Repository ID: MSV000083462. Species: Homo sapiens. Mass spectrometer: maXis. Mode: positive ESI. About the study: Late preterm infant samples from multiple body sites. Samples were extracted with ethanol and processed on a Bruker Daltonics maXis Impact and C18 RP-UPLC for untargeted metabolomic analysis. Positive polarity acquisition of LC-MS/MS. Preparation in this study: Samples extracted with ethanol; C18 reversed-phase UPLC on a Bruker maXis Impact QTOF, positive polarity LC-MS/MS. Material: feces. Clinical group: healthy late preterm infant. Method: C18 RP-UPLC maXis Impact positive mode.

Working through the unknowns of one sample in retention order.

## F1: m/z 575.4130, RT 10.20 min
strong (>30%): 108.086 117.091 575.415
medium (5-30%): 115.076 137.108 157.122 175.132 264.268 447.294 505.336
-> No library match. No formula scored well. Small ions: 137.108 C8H13N2+.

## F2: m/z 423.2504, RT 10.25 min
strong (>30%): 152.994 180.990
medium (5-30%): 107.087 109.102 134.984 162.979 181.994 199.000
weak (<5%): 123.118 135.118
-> C20H40O7P+; most likely C20H39O7P as [M+H]+. No structure assigned. A better scan would help confirm this.
Peak formulas, by exact mass: 199.000 C4H8O7P+; 180.990 C4H6O6P+; 162.979 C4H4O5P+; 152.994 C3H6O5P+; 135.118 C10H15+; 134.984 C3H4O4P+; 123.118 C9H15+; 109.102 C8H13+; 107.087 C8H11+
Possible structures for C20H39O7P [M+H]+ (probability): dibutyl 2-dibutoxyphosphorylbutanedioate, CCCCOC(=O)CC(C(=O)OCCCC)P(=O)(OCCCC)OCCCC (30%); (1,4-dioctoxy-1,4-dioxobutan-2-yl)phosphonic acid, CCCCCCCCOC(=O)CC(C(=O)OCCCCCCCC)P(=O)(O)O (11%); other (59%)

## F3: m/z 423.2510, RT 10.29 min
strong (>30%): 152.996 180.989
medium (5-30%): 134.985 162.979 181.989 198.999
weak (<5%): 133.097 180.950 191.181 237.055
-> C20H40O7P+; most likely C20H39O7P as [M+H]+. No structure assigned. A better scan would help confirm this.
Peak formulas, by exact mass: 198.999 C4H8O7P+; 180.989 C4H6O6P+; 162.979 C4H4O5P+; 152.996 C3H6O5P+; 134.985 C3H4O4P+
Possible structures for C20H39O7P [M+H]+ (probability): dibutyl 2-dibutoxyphosphorylbutanedioate, CCCCOC(=O)CC(C(=O)OCCCC)P(=O)(OCCCC)OCCCC (30%); (1,4-dioctoxy-1,4-dioxobutan-2-yl)phosphonic acid, CCCCCCCCOC(=O)CC(C(=O)OCCCCCCCC)P(=O)(O)O (11%); other (59%)
